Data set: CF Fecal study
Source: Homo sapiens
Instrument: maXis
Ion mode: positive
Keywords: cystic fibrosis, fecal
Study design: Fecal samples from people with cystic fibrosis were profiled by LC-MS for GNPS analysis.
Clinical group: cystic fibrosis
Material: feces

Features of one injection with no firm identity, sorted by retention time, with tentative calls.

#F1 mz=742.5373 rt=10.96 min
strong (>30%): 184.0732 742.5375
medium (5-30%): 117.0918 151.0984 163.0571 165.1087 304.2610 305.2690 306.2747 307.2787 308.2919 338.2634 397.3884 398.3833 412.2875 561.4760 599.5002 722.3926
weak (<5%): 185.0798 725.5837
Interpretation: Ion formula probably C41H77NO8P+. Likely class: Glycerophospholipids. Confidence 0.80.
Peak assignments: 742.5375: C41H77NO8P+ precursor; 599.5002: C39H67O4+; 305.2690: C17H37O4+; 304.2610: C20H34NO+; 185.0798: C9H13O4+; 184.0732: C5H15NO4P+

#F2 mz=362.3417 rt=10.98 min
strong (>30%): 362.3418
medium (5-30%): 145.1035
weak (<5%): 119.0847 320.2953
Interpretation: Ion formula probably C24H44NO+. Confidence 0.84.
Peak assignments: 362.3418: C24H44NO+ precursor; 320.2953: C21H38NO+ (loss of C3H6); 119.0847: C9H11+
Possible structures for C24H43NO [M+H]+ (probability): 2-aminotetracosa-3,5,7,9-tetraen-1-ol, CCCCCCCCCCCCCCC=CC=CC=CC=CC(N)CO, p=0.07; CN(C)C1CC2C(C3CCCCC3)C(O)(C3CCCCC3)C1(C)C2(C)C, p=0.03; C=C(C=CC(=CC)C1CCCCCCCC1)C(O)N(C)CCC(C)CC, p=0.03; something else, p=0.87

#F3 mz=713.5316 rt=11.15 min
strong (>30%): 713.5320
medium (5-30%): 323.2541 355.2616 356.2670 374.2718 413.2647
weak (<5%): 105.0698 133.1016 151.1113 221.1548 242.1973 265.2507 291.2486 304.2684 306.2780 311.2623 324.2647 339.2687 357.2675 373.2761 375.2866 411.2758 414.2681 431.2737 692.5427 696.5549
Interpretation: Ion C42H74NaO7+, likely [M+Na]+ of C42H74O7; structure open. This ion alone may not settle the call. Confidence 0.76.
Peak assignments: 713.5320: C42H74NaO7+ precursor; 431.2737: C24H40NaO5+; 413.2647: C24H38NaO4+; 356.2670: C22H37NaO2+•; 339.2687: C24H35O+; 323.2541: C18H36NaO3+; 151.1113: C10H15O+; 133.1016: C10H13+; 105.0698: C8H9+

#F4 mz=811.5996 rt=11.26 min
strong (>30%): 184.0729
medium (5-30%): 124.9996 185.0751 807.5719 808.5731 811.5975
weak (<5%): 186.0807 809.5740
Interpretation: Likely the lipid PC 38:4 (C46H84NO8P, [M+H]+). What was isolated is the M+1 isotope of that ion. Confidence 0.75.

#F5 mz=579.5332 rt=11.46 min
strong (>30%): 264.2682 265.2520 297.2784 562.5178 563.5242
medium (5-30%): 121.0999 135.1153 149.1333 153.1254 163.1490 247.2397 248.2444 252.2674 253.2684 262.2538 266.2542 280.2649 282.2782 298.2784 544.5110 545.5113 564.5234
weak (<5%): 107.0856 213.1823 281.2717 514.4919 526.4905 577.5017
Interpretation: Ion formula probably C37H71O4+. A better scan would help confirm this. Some main peaks are unassigned, so the spectrum may be mixed.

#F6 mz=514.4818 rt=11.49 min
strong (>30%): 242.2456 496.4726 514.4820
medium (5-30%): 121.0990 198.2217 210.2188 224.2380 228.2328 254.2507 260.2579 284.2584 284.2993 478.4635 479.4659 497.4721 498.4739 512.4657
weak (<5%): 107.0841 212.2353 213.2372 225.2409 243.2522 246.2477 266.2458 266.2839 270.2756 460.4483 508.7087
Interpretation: A weak lead: Cer 31:0;O3, C31H63NO4, [M+H]+. Confidence 0.62.
Peak assignments: 514.4820: C31H64NO4+ precursor; 496.4726: C31H62NO3+ (loss of H2O); 460.4483: C31H58NO+ (loss of 3 H2O); 284.2584: C17H34NO2+; 266.2839: C18H36N+; 266.2458: C17H32NO+; 260.2579: C15H34NO2+; 228.2328: C14H30NO+; 224.2380: C15H30N+; 198.2217: C13H28N+

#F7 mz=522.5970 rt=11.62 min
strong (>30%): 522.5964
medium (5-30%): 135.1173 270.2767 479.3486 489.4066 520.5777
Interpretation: Composition C36H76N+; not identified further.

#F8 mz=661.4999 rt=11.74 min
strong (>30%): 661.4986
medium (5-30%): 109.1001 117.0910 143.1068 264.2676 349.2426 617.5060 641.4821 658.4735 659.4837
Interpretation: Precursor loses CO2 to 617.5060. By mass alone: 143.1068 C8H15O2+, 117.0910 C6H13O2+, 109.1001 C8H13+. Candidate ion formulas, none certain: C35H69N2O9+ (score 0.36, explains 82%). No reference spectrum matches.
